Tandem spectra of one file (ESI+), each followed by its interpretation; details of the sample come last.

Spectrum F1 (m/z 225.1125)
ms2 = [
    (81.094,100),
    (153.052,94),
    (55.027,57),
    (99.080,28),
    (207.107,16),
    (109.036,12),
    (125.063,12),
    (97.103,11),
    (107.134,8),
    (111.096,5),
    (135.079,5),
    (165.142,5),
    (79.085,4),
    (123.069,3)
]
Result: Best ion formula, uncertain: C12H17O4+. This scan alone may not settle the call. Much of the strong signal is not assigned to this ion. It comes off at 219 s.

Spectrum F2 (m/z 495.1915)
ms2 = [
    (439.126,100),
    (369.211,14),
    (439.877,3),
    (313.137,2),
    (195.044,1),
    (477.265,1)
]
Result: Ranked ion formulas (unconfirmed): C21H37O9P2+, score 0.21. Mass differences fit C4H8 to 439.126. It comes off at 240 s.

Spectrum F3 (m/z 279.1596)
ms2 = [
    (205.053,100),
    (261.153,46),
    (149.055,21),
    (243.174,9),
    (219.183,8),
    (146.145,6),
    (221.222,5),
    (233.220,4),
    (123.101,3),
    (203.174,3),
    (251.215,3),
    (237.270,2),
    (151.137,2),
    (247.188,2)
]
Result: Best ion formula, uncertain: C16H23O4+. Much of the strong signal is not assigned to this ion. It comes off at 196 s.

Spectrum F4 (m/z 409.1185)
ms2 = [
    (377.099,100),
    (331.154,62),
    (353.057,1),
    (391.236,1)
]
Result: Reads as metal adduct ion. This scan alone may not settle the call. Estimated probability 0.79. It comes off at 256 s.

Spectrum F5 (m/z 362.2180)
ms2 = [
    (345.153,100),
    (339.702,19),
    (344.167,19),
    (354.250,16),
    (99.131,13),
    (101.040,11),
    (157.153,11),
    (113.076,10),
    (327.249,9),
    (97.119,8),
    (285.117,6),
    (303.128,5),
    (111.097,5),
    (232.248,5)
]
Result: Best ion formula, uncertain: C17H32NO7+. This scan alone may not settle the call. Much of the strong signal is not assigned to this ion. It comes off at 125 s.

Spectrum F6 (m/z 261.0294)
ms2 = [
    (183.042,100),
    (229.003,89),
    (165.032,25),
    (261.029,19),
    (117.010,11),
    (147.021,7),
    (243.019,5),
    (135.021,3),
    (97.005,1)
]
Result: Reads as metal adduct ion. Estimated probability 0.72. It comes off at 136 s.

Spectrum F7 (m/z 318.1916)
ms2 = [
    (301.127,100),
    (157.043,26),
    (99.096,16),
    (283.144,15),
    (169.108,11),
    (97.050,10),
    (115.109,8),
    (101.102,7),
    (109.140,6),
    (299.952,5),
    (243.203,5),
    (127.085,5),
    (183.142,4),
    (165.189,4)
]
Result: Composition C15H28NO6+; not identified further. This scan alone may not settle the call. Much of the strong signal is not assigned to this ion. It comes off at 106 s.

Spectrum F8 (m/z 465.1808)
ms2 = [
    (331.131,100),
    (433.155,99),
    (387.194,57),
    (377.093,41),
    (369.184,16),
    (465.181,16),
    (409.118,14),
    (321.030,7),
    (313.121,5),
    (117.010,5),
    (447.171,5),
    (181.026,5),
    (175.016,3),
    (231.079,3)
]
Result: Ranked ion formulas (unconfirmed): C20H35O8P2+, score 0.50. Mass differences fit CH4O to 433.155, C4H8 to 409.118. It comes off at 228 s.

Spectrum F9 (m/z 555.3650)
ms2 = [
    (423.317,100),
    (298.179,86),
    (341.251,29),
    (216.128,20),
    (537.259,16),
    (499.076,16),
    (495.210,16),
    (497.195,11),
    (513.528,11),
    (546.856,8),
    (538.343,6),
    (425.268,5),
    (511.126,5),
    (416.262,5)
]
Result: C29H51N2O8+; most likely C29H50N2O8 as [M+H]+. No structure assigned. This scan alone may not settle the call. Estimated probability 0.82. It comes off at 213 s.
Peaks:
- 298.179 C19H24NO2+
- 425.268 C27H37O4+

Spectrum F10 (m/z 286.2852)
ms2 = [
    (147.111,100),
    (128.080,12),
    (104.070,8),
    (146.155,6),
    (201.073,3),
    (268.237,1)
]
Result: Low-mass fragments fit 146.155 C8H20NO+. It comes off at 245 s.

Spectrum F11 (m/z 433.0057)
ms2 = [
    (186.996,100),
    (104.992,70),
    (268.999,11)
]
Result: Likely salt cluster ion: C10H15O10Na6+. Estimated probability 0.87. It comes off at 149 s.

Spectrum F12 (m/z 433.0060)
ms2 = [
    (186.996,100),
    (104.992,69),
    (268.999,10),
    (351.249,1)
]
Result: Likely salt cluster ion: C10H15O10Na6+. Estimated probability 0.87. It comes off at 171 s.

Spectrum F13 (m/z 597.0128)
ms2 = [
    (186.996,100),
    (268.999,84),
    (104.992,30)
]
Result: Likely salt cluster ion: C14H21O14Na8+. Estimated probability 0.94. It comes off at 149 s.

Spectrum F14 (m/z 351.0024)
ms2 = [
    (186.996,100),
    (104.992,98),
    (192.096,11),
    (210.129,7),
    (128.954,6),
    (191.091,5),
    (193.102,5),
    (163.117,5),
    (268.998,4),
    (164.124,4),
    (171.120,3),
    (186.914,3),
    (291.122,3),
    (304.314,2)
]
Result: Likely salt cluster ion: C8H12O8Na5+. Estimated probability 0.97. It comes off at 172 s.

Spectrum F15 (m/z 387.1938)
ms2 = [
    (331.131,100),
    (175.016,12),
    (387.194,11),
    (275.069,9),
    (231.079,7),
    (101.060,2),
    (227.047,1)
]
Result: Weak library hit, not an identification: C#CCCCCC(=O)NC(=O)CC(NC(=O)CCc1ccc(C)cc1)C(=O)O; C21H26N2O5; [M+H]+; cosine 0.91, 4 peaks. Ranked ion formulas (unconfirmed): C19H32O6P+, score 0.42. Mass differences fit C4H8 to 331.131. It comes off at 251 s.

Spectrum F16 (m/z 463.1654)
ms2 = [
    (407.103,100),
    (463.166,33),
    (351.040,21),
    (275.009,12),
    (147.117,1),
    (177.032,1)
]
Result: Ranked ion formulas (unconfirmed): C21H27N4O6S+, score 0.16. Mass differences fit C4H8 to 407.103. It comes off at 245 s.

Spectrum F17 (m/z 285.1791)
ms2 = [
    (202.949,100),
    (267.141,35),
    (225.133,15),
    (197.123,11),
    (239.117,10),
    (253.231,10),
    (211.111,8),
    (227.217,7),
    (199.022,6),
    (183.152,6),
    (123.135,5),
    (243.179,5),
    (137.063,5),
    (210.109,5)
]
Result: Composition C12H26N2NaO4+; not identified further. This ion alone may not settle the call. It comes off at 176 s.

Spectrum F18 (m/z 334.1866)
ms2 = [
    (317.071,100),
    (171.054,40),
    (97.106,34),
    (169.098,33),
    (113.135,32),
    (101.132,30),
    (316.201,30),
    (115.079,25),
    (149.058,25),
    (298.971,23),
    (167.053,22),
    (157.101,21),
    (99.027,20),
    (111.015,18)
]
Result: Best ion formula, uncertain: C15H28NO7+. This scan alone may not settle the call. Much of the strong signal is not assigned to this ion. It comes off at 90 s.

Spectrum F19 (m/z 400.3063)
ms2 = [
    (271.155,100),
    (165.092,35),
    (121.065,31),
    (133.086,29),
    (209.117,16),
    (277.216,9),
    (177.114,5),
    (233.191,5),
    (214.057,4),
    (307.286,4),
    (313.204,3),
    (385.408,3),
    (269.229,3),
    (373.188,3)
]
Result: [M+NH4]+ of C22H38O5; a weak lead is Triton X-45(n=4), CC(C)(C)CC(C)(C)c1ccc(OCCOCCOCCOCCO)cc1 or something close to it. Estimated probability 0.52. It comes off at 237 s.
Possible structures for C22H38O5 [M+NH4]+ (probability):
- Triton X-45(n=4), CC(C)(C)CC(C)(C)c1ccc(OCCOCCOCCOCCO)cc1, p=42%
- CCCCCC(C)(C)c1ccc(OCCOCCOCCOCCO)cc1, p=4%
- not listed, p=54%
Peaks:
- 121.065 C8H9O+
- 165.092 C10H13O2+
- 209.117 C12H17O3+
- 271.155 C14H23O5+

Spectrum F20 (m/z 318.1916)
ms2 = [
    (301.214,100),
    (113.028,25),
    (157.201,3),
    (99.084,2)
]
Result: Composition C15H28NO6+; not identified further. This scan alone may not settle the call. Much of the strong signal is not assigned to this ion. It comes off at 227 s.

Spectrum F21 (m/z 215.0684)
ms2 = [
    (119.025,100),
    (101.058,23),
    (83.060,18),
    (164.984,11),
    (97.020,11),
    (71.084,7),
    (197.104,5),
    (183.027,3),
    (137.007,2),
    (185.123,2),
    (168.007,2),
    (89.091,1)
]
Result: Ranked ion formulas (unconfirmed): C6H16O6P+, score 0.27. Low-mass fragments fit 83.060 C4H7N2+. It comes off at 137 s.

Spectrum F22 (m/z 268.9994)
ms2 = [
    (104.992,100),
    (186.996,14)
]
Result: Likely salt cluster ion: C6H9O6Na4+. Estimated probability 0.97. It comes off at 170 s.

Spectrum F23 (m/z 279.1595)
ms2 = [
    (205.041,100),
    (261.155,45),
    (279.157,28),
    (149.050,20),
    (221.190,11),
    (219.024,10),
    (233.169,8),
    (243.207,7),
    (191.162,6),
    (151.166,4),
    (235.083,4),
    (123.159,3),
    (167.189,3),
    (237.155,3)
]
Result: Composition C16H23O4+; not identified further. This scan alone may not settle the call. Much of the strong signal is not assigned to this ion. It comes off at 109 s.

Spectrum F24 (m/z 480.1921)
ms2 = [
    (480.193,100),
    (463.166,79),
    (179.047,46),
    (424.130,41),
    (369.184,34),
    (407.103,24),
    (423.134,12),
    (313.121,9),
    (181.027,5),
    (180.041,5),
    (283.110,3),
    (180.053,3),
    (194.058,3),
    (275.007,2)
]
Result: Ranked ion formulas (unconfirmed): C29H26N3O4+, score 0.63; C24H31N3NaO4S+, score 0.14. Under C29H26N3O4+: peaks explained: 463.166 C29H23N2O4+, 424.130 C25H18N3O4+, 423.134 C26H19N2O4+, 407.103 C25H15N2O4+, 283.110 C16H15N2O3+, 180.041 C7H6N3O3+. Mass differences fit NH3 to 463.166, C4H8 to 424.130. It comes off at 257 s.

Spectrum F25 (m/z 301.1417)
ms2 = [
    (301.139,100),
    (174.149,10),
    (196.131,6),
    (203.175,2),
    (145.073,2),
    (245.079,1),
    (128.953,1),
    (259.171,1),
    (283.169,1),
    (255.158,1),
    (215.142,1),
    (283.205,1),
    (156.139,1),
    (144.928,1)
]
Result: Mass differences fit C4H8 to 245.079. Low-mass fragments fit 156.139 C9H18NO+. It comes off at 176 s.

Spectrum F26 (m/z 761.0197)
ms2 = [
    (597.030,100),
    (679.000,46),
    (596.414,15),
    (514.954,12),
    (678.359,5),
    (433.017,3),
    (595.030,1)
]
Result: Likely salt cluster ion: C18H27O18Na10+. This scan alone may not settle the call. Estimated probability 0.84. It comes off at 151 s.

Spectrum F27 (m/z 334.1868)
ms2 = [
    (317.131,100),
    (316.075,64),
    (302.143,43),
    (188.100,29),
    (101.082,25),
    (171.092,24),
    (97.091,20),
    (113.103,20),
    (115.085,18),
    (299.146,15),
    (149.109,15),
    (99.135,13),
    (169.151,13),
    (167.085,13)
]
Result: Low-mass fragments fit 171.092 C11H11N2+, 101.082 C3H9N4+. It comes off at 127 s.

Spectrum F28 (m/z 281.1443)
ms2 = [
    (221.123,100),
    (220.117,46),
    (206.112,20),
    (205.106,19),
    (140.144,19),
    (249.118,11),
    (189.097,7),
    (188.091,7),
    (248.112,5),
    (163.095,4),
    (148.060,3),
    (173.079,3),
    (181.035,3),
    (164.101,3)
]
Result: Mass differences fit CH4O to 249.118, C2H4O2 to 221.123, C2H5NO2 to 206.112. Low-mass fragments fit 140.144 C9H18N+. It comes off at 180 s.

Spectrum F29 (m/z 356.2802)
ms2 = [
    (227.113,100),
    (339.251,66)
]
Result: Composition C20H38NO4+; not identified further. This scan alone may not settle the call. It comes off at 237 s.

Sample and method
Sample origin: Homo sapiens
Instrument: LTQ Velos ETD
Material: cerebrospinal fluid
Method: lipidomics LC-MS/MS positive mode
Clinical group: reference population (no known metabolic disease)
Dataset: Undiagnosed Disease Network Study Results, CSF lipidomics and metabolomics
